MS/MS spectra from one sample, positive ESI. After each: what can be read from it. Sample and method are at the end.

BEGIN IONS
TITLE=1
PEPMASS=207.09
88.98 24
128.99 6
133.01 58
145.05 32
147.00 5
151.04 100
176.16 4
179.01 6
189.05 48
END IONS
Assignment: Ion formula C8H15O6+; adduct and structure open. This scan alone may not settle the call. The spectrum may be mixed. Elutes at 8.5 min. CE 35.

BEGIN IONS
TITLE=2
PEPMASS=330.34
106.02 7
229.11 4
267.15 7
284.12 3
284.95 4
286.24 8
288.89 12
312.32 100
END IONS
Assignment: Ion formula probably C20H44NO2+. This spectrum alone may not be enough to confirm it. Elutes at 8.6 min. CE 35.

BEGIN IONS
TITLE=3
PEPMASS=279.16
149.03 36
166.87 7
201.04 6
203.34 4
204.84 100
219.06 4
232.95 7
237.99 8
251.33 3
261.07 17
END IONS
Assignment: Ion formula probably C16H23O4+. This spectrum alone may not be enough to confirm it. Elutes at 8.7 min. CE 35.

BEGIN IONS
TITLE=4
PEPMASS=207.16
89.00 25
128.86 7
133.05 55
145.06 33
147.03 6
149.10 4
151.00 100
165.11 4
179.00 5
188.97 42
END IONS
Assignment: Ion formula probably C10H23O4+. This spectrum alone may not be enough to confirm it. Elutes at 8.7 min. CE 35.

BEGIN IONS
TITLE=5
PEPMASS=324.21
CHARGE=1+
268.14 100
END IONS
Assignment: Ion formula probably C20H26N3O+. This scan alone may not settle the call. Elutes at 8.8 min. CE 35.

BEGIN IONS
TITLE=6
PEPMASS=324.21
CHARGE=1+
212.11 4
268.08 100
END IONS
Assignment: Ion formula probably C20H26N3O+. This scan alone may not settle the call. Elutes at 8.8 min. CE 35.

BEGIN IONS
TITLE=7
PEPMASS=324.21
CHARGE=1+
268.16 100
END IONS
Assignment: Ion formula probably C20H26N3O+. This scan alone may not settle the call. Elutes at 8.8 min. CE 35.

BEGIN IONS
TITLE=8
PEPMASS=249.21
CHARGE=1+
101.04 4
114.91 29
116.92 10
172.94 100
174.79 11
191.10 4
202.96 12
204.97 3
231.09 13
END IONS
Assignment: Ion formula C13H29O4+; adduct and structure open. This scan alone may not settle the call. Elutes at 8.8 min. CE 35.

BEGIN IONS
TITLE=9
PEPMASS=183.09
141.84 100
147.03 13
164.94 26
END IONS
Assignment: Ion formula probably C6H15O6+. This spectrum alone may not be enough to confirm it. The spectrum may be mixed. Elutes at 8.8 min. CE 35.

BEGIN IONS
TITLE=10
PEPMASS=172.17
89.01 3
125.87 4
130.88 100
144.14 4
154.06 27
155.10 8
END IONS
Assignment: Ion formula probably C10H22NO+. This scan alone may not settle the call. The spectrum may be mixed. Elutes at 8.9 min. CE 35.

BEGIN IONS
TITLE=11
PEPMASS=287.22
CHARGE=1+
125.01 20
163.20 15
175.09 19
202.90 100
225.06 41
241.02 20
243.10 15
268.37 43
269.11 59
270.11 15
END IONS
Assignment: Ion formula probably C16H31O4+. This spectrum alone may not be enough to confirm it. Elutes at 9.0 min. CE 35.

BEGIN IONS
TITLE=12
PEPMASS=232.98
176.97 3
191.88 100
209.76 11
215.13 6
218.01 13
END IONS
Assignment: Likely inorganic or metal-containing ion. This scan alone may not settle the call. Elutes at 9.0 min. CE 35.

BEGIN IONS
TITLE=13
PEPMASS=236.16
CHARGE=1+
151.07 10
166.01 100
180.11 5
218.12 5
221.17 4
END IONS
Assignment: Ion formula probably C14H22NO2+. This spectrum alone may not be enough to confirm it. Elutes at 9.0 min. CE 35.

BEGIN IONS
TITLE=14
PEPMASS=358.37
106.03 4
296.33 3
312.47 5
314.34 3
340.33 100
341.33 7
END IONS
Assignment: Ion formula probably C22H48NO2+. This spectrum alone may not be enough to confirm it. Elutes at 9.1 min. CE 35.

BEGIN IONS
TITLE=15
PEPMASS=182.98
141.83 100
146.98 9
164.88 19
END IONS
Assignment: Likely inorganic or metal-containing ion. This scan alone may not settle the call. The spectrum may be mixed. Elutes at 9.1 min. CE 35.

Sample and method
Listed for the study as a whole: Petroselinum crispum, blank sample
Mass spectrometer: LTQ-FT (Thermo Fisher Scientific)
Sample: organism: Petroselinum crispum; treatment: greenhouse grown, 15N labeled; cultivar: Paramount
Data set: LC-MS analysis of parsley
